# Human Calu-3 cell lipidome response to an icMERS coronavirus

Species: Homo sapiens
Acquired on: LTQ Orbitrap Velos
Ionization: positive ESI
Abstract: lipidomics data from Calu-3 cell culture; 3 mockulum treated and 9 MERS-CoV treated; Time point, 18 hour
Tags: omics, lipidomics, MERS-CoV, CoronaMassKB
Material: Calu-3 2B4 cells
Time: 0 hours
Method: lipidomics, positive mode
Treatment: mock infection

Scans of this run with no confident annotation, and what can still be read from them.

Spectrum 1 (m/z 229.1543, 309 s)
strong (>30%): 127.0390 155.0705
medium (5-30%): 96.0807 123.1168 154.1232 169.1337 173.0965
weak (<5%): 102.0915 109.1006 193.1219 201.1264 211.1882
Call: Losses from the precursor: C2H4O2 to 169.1337. Ion formula C11H21N2O3+; adduct and structure open. A better scan would help confirm this.

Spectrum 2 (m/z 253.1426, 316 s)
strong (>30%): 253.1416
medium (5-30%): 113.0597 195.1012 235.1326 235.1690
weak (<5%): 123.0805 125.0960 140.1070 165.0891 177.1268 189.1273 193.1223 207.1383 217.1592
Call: Losses from the precursor: H2O to 235.1326, CH2O2 to 207.1383, C2H4O2 to 193.1223, CH2O2 + H2O to 189.1273. Fragments with one fitting formula: 123.0805 C8H11O+, 113.0597 C6H9O2+. No formula scored well. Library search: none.

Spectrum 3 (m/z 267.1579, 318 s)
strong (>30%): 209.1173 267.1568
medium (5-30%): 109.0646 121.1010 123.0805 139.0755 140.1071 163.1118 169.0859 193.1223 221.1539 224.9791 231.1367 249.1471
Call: Losses from the precursor: 2 H2O to 231.1367, CH2O2 to 221.1539, C6H10O4 to 121.1010. Fragments with one fitting formula: 163.1118 C11H15O+, 123.0805 C8H11O+, 121.1010 C9H13+. No formula scored well. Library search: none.

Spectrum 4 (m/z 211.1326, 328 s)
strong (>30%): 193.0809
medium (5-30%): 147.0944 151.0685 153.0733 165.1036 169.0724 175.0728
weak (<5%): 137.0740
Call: Ion formula C12H19O3+; adduct and structure open. A better scan would help confirm this. Much of the strong signal is not assigned to this ion.

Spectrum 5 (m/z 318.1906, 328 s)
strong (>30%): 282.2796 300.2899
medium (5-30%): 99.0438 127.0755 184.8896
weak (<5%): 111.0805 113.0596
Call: Ion formula probably C15H28NO6+. A better scan would help confirm this.

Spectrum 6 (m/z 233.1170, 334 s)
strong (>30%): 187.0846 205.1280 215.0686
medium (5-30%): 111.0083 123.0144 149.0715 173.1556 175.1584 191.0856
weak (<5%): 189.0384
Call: Ion formula C14H17O3+; adduct and structure open. A better scan would help confirm this. Much of the strong signal is not assigned to this ion.

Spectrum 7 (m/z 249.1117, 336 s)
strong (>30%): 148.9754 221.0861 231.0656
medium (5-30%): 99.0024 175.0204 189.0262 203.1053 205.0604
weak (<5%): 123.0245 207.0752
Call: Ion formula C14H17O4+; adduct and structure open. A better scan would help confirm this. Much of the strong signal is not assigned to this ion.

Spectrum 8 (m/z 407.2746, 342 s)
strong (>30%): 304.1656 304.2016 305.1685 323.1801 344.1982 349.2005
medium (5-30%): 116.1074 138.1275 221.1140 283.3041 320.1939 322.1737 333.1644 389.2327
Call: Fragments with one fitting formula: 138.1275 C9H16N+, 116.1074 C6H14NO+. No formula scored well. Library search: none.

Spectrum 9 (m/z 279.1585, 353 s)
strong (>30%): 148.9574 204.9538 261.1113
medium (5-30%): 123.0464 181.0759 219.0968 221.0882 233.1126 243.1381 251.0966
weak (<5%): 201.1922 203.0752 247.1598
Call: Losses from the precursor: 2 H2O to 243.1381. Ion formula C16H23O4+; adduct and structure open. A better scan would help confirm this. Much of the strong signal is not assigned to this ion.

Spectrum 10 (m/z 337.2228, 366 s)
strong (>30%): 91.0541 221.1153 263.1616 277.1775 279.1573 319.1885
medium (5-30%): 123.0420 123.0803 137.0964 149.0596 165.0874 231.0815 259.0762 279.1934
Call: Fragments with one fitting formula: 137.0964 C9H13O+, 91.0541 C7H7+. Often a marker: 91.0541 (benzyl or tropylium); isomers are possible. No formula scored well. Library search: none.

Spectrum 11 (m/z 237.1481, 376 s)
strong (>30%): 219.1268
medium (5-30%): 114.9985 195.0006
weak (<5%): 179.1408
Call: Ion formula C14H21O3+; adduct and structure open. A better scan would help confirm this. Much of the strong signal is not assigned to this ion.

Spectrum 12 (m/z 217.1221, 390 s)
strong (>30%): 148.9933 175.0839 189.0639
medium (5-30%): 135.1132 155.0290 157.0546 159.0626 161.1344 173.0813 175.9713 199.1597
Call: Ion formula C14H17O2+; adduct and structure open. A better scan would help confirm this. Much of the strong signal is not assigned to this ion.

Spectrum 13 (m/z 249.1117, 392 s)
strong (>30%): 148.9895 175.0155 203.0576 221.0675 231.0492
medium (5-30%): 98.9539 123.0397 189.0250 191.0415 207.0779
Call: Ion formula C14H17O4+; adduct and structure open. A better scan would help confirm this. Much of the strong signal is not assigned to this ion.

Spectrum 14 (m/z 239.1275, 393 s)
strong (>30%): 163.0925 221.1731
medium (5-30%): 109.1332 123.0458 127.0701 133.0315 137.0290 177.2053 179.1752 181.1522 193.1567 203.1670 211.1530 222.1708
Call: Ion formula probably C13H19O4+. A better scan would help confirm this. Much of the strong signal is not assigned to this ion.

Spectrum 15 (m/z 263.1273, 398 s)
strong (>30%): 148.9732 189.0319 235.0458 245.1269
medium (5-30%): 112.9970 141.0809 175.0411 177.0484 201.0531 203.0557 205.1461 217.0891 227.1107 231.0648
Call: Ion formula C15H19O4+; adduct and structure open. A better scan would help confirm this. Much of the strong signal is not assigned to this ion.

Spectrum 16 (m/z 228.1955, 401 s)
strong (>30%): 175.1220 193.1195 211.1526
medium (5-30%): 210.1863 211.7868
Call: Losses from the precursor: H2O to 210.1863. Ion formula probably C13H26NO2+. A better scan would help confirm this. Much of the strong signal is not assigned to this ion.

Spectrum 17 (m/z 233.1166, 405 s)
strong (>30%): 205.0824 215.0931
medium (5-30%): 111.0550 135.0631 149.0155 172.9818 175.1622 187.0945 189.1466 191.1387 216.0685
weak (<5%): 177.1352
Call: Ion formula C14H17O3+; adduct and structure open. A better scan would help confirm this. Much of the strong signal is not assigned to this ion.

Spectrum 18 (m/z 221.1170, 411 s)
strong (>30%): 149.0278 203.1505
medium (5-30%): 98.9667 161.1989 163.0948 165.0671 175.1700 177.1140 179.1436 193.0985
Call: Ion formula probably C13H17O3+. May be an in-source fragment. Much of the strong signal is not assigned to this ion.

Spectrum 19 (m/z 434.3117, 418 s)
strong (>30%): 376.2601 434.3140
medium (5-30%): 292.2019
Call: Ion C23H40N5O3+, likely [M+H]+ of C23H39N5O3; structure open. A better scan would help confirm this.

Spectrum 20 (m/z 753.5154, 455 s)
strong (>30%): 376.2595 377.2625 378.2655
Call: The ion at 377.2625 would be the monomer if this is a proton-bound dimer. Ranked ion formulas (unconfirmed): C41H74N2O8P+ (score 0.17, explains 72%). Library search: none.

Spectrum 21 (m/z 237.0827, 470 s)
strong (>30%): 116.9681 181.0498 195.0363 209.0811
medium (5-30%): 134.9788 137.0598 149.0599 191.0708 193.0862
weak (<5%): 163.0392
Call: Reads as calcium adduct ion (CaC8H21O3S+).

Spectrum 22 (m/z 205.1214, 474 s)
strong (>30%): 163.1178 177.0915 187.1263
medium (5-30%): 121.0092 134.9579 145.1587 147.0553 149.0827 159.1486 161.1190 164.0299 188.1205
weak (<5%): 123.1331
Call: Losses from the precursor: C2H4 to 177.0915. Ion formula probably C13H17O2+. A better scan would help confirm this. Much of the strong signal is not assigned to this ion.

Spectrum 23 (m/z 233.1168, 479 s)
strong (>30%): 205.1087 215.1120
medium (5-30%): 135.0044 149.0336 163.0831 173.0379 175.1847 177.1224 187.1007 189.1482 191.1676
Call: Ion formula C14H17O3+; adduct and structure open. A better scan would help confirm this. Much of the strong signal is not assigned to this ion.

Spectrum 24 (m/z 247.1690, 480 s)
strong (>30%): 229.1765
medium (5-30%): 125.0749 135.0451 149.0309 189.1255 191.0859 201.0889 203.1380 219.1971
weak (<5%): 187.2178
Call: Ion formula C16H23O2+; adduct and structure open. A better scan would help confirm this. Much of the strong signal is not assigned to this ion.

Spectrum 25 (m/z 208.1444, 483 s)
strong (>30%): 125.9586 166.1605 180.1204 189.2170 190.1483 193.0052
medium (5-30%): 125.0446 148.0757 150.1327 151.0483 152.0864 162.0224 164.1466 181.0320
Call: Ion formula C11H18N3O+; adduct and structure open. A better scan would help confirm this. Much of the strong signal is not assigned to this ion.

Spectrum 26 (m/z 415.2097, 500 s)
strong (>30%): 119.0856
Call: Ion formula probably C24H31O6+.
Possible structures (probability): Schizandrin, COc1cc2c(c(OC)c1OC)-c1c(cc(OC)c(OC)c1OC)CC(C)(O)C(C)C2 as [M+H-H2O]+ 0.30; CCc1ccc(C2OC3COC(c4ccc(CC)cc4)OC3C(C(O)CO)O2)cc1 as [M+H]+ 0.07; Dimethyldibenzylidene sorbitol, Cc1ccc(C2OC3COC(c4ccc(C)c(C)c4)OC3C(C(O)CO)O2)cc1C as [M+H]+ 0.06; not listed 0.57

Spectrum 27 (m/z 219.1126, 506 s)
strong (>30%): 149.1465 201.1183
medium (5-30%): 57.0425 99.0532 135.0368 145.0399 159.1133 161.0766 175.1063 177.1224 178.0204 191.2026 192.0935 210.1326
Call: Ion formula probably C12H15N2O2+. A better scan would help confirm this. Much of the strong signal is not assigned to this ion.

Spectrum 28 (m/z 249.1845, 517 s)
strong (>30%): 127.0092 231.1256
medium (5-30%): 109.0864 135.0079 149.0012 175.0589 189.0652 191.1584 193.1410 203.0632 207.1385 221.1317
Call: Ion formula C16H25O2+; adduct and structure open. A better scan would help confirm this. Much of the strong signal is not assigned to this ion.

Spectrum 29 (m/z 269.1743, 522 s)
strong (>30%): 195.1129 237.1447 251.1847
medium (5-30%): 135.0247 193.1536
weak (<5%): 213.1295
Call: Ion formula C15H25O4+; adduct and structure open. A better scan would help confirm this. Much of the strong signal is not assigned to this ion.
